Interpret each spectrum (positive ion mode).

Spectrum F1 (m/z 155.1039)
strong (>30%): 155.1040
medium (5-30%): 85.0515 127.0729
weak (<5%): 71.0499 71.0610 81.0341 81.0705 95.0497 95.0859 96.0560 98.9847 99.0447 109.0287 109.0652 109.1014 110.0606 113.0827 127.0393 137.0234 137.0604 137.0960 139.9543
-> [M+H]+ of C5H10N6; best candidate, uncertain: 2-N-ethyl-1,3,5-triazine-2,4,6-triamine, CCNc1nc(N)nc(N)n1. (p = 0.59). Observed at 124 s.
Peaks: 71.0610 = C3H7N2+ (loss of C2H4N4) | 96.0560 = C4H6N3+ (loss of CH5N3) | 113.0827 = C4H9N4+ (loss of CH2N2) | 155.1040 = C5H11N6+ (precursor)
Ranked candidates for C5H10N6 [M+H]+: 2-N-ethyl-1,3,5-triazine-2,4,6-triamine, CCNc1nc(N)nc(N)n1: 0.59 | something else: 0.41

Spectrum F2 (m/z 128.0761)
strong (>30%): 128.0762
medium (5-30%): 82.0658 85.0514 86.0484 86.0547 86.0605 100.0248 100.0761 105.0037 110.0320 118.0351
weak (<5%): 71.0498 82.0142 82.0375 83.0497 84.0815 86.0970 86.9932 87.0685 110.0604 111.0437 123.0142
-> Unassigned. Observed at 144 s.

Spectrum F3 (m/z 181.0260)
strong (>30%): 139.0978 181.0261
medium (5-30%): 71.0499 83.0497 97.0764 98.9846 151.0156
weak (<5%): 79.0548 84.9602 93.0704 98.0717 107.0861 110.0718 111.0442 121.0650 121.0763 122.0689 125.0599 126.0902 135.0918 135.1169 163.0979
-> Ion formula probably C10H6NaO2+. May be an in-source fragment. Observed at 139 s.

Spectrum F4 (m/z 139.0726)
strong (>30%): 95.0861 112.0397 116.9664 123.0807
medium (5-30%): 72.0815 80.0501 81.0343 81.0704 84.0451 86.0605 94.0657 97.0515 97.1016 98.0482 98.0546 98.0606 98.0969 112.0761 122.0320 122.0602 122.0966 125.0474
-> Ion formula probably C4H7N6+. The call may need more than this one scan. Some main peaks are unassigned, so the spectrum may be mixed. Observed at 138 s.

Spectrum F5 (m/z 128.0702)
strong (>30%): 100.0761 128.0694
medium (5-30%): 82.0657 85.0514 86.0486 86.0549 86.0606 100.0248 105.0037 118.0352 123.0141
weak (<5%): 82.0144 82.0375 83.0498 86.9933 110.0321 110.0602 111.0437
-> Losses from the precursor: CO to 100.0761, C2H2O to 86.0606, CH2O2 to 82.0657. Small ions: 100.0761 C5H10NO+, 86.0606 C4H8NO+, 82.0657 C5H8N+. Observed at 121 s.

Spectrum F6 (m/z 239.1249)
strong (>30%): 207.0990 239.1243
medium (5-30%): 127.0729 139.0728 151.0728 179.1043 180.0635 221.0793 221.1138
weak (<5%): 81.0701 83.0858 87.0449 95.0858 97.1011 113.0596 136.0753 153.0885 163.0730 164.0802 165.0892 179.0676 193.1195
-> Ion formula probably C9H15N6O2+. (p = 0.51). Observed at 143 s.
Peaks: 87.0449 = C4H7O2+ (loss of C5H8N6) | 163.0730 = C6H7N6+ (loss of C3H8O2) | 165.0892 = C6H9N6+ (loss of C3H6O2) | 179.0676 = C6H7N6O+ (loss of C3H8O) | 179.1043 = C7H11N6+ (loss of C2H4O2) | 193.1195 = C8H13N6+ (loss of CH2O2) | 207.0990 = C8H11N6O+ (loss of CH4O) | 239.1243 = C9H15N6O2+ (precursor)

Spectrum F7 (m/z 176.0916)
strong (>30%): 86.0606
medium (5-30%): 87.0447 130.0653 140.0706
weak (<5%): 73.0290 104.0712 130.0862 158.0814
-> [M+H]+ of C7H13NO4; a weak lead is 4-(3-hydroxypropanoylamino)butanoic acid, O=C(O)CCCNC(=O)CCO or something close to it. (p = 0.50). Observed at 139 s.
Peaks: 73.0290 = C3H5O2+ (loss of C4H9NO2) | 86.0606 = C4H8NO+ (loss of C3H6O3) | 87.0447 = C4H7O2+ (loss of C3H7NO2) | 104.0712 = C4H10NO2+ (loss of C3H4O2) | 140.0706 = C7H10NO2+ (loss of 2 H2O)
Ranked candidates for C7H13NO4 [M+H]+: 4-(3-hydroxypropanoylamino)butanoic acid, O=C(O)CCCNC(=O)CCO: 0.35 | CC(O)C(=O)NCCCC(=O)O (in silico): 0.06 | something else: 0.59

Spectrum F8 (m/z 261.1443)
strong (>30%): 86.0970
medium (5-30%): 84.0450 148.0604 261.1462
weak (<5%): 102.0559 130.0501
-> Likely Leu-Glu, CC(C)CC(N)C(=O)NC(CCC(=O)O)C(=O)O or a close isomer (C11H20N2O5, [M+H]+). Likely class: Carboxylic acids and derivatives. (p = 0.74). Observed at 129 s.
Peaks: 84.0450 = C4H6NO+ (loss of C7H15NO4) | 86.0970 = C5H12N+ (loss of C6H9NO5) | 130.0501 = C5H8NO3+ (loss of C6H13NO2) | 148.0604 = C5H10NO4+ (loss of C6H11NO) | 261.1462 = C11H21N2O5+ (precursor)
Ranked candidates for C11H20N2O5 [M+H]+: Leu-Glu, CC(C)CC(N)C(=O)NC(CCC(=O)O)C(=O)O: 0.74 | something else: 0.26

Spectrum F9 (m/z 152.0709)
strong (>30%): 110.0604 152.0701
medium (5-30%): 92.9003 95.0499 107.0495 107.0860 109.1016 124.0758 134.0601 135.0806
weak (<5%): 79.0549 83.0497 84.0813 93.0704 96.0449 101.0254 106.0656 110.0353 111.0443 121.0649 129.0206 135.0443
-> Ion formula probably C8H10NO2+. A better scan would help confirm this. (p = 0.85). Observed at 125 s.
Peaks: 79.0549 = C6H7+ (loss of C2H3NO2) | 93.0704 = C7H9+ (loss of CHNO2) | 95.0499 = C6H7O+ (loss of C2H3NO) | 96.0449 = C5H6NO+ (loss of C3H4O) | 107.0495 = C7H7O+ (loss of CH3NO) | 110.0604 = C6H8NO+ (loss of C2H2O) | 124.0758 = C7H10NO+ (loss of CO) | 134.0601 = C8H8NO+ (loss of H2O) | 152.0701 = C8H10NO2+ (precursor)

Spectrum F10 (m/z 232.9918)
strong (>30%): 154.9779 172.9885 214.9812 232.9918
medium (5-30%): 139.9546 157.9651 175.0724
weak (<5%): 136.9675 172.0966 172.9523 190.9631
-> Reads as inorganic or metal-containing ion. (p = 0.80). Observed at 132 s.

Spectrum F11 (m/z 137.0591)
strong (>30%): 81.0706 91.0548 93.0704 110.0355 119.0357
medium (5-30%): 79.0550 81.0343 92.0581 94.0407 95.0499 95.0862 105.0011 109.0290 109.0654 109.0766 109.1016 112.0510 118.9923 119.0497 120.0389 120.0529 122.0365
-> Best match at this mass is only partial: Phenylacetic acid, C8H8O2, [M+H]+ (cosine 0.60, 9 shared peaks). Losses from the precursor: H2O to 119.0497, CO to 109.0654, CO2 to 93.0704, CH2O2 to 91.0548. Small ions: 110.0355 C4H4N3O+, 109.0654 C7H9O+, 109.0290 C6H5O2+, 95.0499 C6H7O+, 94.0407 C4H4N3+, 93.0704 C7H9+, 91.0548 C7H7+, 81.0706 C6H9+. Observed at 138 s.

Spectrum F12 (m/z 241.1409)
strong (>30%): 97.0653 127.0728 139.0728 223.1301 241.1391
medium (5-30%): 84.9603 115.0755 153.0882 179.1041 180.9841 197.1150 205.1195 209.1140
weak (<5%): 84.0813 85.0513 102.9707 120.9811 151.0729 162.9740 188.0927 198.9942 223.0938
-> Ion formula probably C9H17N6O2+. (p = 0.65). Observed at 137 s.
Peaks: 179.1041 = C7H11N6+ (loss of C2H6O2) | 197.1150 = C7H13N6O+ (loss of C2H4O) | 205.1195 = C9H13N6+ (loss of 2 H2O) | 223.1301 = C9H15N6O+ (loss of H2O) | 241.1391 = C9H17N6O2+ (precursor)
Ranked candidates for C9H16N6O2 [M+H]+: C=CCN(CC(O)CO)c1nc(N)nc(N)n1 (in silico): 0.11 | 6-[(4,6-diamino-1,3,5-triazin-2-yl)amino]hexanoic acid, Nc1nc(N)nc(NCCCCCC(=O)O)n1: 0.09 | something else: 0.80

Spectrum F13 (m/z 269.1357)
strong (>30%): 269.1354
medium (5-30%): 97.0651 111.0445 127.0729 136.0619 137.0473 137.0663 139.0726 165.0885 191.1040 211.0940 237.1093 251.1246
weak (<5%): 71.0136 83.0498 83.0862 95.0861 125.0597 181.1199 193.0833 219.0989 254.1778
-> Tentative formulas, best first: C10H17N6O3+ (84% of fragment height). Top candidate: [M+H]+ of C10H16N6O3. Under C10H17N6O3+: main product ions: 237.1093 C9H13N6O2+, 219.0989 C9H11N6O+, 211.0940 C7H11N6O2+, 193.0833 C7H9N6O+, 191.1040 C8H11N6+, 181.1199 C7H13N6+, 165.0885 C6H9N6+, 136.0619 C5H6N5+, 111.0445 C6H7O2+, 97.0651 C6H9O+, 83.0862 C6H11+, 83.0498 C5H7O+, 71.0136 C3H3O2+. Losses from the precursor: CH4O to 237.1093. Observed at 138 s.

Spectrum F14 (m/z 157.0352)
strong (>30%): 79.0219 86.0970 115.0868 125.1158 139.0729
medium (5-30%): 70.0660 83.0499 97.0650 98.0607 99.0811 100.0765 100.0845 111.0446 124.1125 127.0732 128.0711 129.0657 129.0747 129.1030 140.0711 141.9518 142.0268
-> The ion at 79.0219 would be the monomer if this is a proton-bound dimer. Observed at 126 s.

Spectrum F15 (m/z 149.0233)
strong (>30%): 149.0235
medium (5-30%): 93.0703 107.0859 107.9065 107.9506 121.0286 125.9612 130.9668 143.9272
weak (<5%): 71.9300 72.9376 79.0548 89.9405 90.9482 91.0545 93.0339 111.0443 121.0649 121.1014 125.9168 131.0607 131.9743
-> The ion is C8H5O3+. Observed at 131 s.

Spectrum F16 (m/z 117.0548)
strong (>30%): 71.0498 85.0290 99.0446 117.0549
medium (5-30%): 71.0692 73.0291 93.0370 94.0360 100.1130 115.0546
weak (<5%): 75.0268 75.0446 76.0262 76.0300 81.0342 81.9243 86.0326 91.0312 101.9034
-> Likely formula C5H8O3 ([M+H]+, ion C5H9O3+). (p = 0.75). Observed at 129 s.
Peaks: 71.0498 = C4H7O+ (loss of CH2O2) | 73.0291 = C3H5O2+ (loss of C2H4O) | 75.0446 = C3H7O2+ (loss of C2H2O) | 81.0342 = C5H5O+ (loss of 2 H2O) | 85.0290 = C4H5O2+ (loss of CH4O) | 99.0446 = C5H7O2+ (loss of H2O) | 117.0549 = C5H9O3+ (precursor)

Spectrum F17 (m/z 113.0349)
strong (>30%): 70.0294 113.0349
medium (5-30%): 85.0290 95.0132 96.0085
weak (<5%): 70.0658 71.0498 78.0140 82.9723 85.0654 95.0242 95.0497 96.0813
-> Likely Uracil, O=c1cc[nH]c(=O)[nH]1 (C4H4N2O2, [M+H]+). (p = 0.78). Observed at 133 s.
Peaks: 70.0294 = C3H4NO+ (loss of HNCO) | 95.0242 = C4H3N2O+ (loss of H2O) | 96.0085 = C4H2NO2+ (loss of NH3) | 113.0349 = C4H5N2O2+ (precursor)
Ranked candidates for C4H4N2O2 [M+H]+: Uracil, O=c1cc[nH]c(=O)[nH]1: 0.78 | something else: 0.22

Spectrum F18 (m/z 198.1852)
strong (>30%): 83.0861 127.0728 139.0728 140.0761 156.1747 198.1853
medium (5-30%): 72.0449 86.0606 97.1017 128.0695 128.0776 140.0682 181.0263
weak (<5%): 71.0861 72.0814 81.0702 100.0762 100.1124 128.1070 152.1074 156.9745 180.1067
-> Ion formula probably C12H24NO+. (p = 0.65). Observed at 144 s.
Peaks: 71.0861 = C5H11+ (loss of C7H13NO) | 72.0449 = C3H6NO+ (loss of C9H18) | 83.0861 = C6H11+ (loss of C6H13NO) | 86.0606 = C4H8NO+ (loss of C8H16) | 97.1017 = C7H13+ (loss of C5H11NO) | 100.0762 = C5H10NO+ (loss of C7H14) | 156.1747 = C10H22N+ (loss of C2H2O) | 198.1853 = C12H24NO+ (precursor)
Ranked candidates for C12H23NO [M+H]+: CCCCCC=CCCCNC(C)=O (in silico): 0.15 | something else: 0.85

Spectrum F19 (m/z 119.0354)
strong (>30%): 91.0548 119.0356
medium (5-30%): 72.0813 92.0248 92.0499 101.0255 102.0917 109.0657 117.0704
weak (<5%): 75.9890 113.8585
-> Ion formula probably C5H3N4+. This ion alone may not settle the call. Observed at 142 s.

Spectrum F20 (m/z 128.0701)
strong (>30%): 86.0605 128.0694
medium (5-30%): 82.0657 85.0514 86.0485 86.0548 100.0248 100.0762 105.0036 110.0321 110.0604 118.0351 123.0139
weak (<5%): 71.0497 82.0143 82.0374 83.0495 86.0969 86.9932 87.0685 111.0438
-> Losses from the precursor: H2O to 110.0604, CO to 100.0762, C2H2O to 86.0605, CH2O2 to 82.0657. Small ions: 110.0604 C6H8NO+, 100.0762 C5H10NO+, 86.0605 C4H8NO+, 82.0657 C5H8N+. Observed at 145 s.

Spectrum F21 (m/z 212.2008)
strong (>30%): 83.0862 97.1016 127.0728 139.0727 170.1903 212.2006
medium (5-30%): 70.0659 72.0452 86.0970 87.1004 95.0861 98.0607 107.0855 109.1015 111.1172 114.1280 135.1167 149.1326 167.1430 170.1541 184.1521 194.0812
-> Likely formula C13H25NO ([M+H]+, ion C13H26NO+). (p = 0.78). Observed at 127 s.
Peaks: 70.0659 = C4H8N+ (loss of C9H18O) | 72.0452 = C3H6NO+ (loss of C10H20) | 83.0862 = C6H11+ (loss of C7H15NO) | 86.0970 = C5H12N+ (loss of C8H14O) | 95.0861 = C7H11+ (loss of C6H15NO) | 97.1016 = C7H13+ (loss of C6H13NO) | 98.0607 = C5H8NO+ (loss of C8H18) | 107.0855 = C8H11+ (loss of C5H15NO) | 109.1015 = C8H13+ (loss of C5H13NO) | 111.1172 = C8H15+ (loss of C5H11NO) | 114.1280 = C7H16N+ (loss of C6H10O) | 135.1167 = C10H15+ (loss of C3H11NO) | 149.1326 = C11H17+ (loss of C2H9NO) | 167.1430 = C11H19O+ (loss of C2H7N) | 170.1541 = C10H20NO+ (loss of C3H6) | 170.1903 = C11H24N+ (loss of C2H2O) | 212.2006 = C13H26NO+ (precursor)
Ranked candidates for C13H25NO [M+H]+: N-undec-10-enylacetamide, C=CCCCCCCCCCNC(C)=O: 0.15 | something else: 0.85

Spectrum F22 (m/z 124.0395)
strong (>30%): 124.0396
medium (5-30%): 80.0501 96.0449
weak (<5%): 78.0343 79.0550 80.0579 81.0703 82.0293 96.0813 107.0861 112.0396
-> Likely nicotinic acid, O=C(O)c1cccnc1 or a close isomer (C6H5NO2, [M+H]+). (p = 0.74). Observed at 141 s.
Peaks: 78.0343 = C5H4N+ (loss of CH2O2) | 80.0501 = C5H6N+ (loss of CO2) | 82.0293 = C4H4NO+ (loss of C2H2O) | 96.0449 = C5H6NO+ (loss of CO) | 124.0396 = C6H6NO2+ (precursor)
Ranked candidates for C6H5NO2 [M+H]+: nicotinic acid, O=C(O)c1cccnc1: 0.47 | Isonicotinic acid, O=C(O)c1ccncc1: 0.07 | 1,4-dihydrofuro[3,4-b]pyrrol-6-one, O=C1OCc2cc[nH]c21: 0.03 | something else: 0.43

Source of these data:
Organism listed for the study: Streptomyces
Mass spectrometer: Q Exactive
Extract: methanol
Study: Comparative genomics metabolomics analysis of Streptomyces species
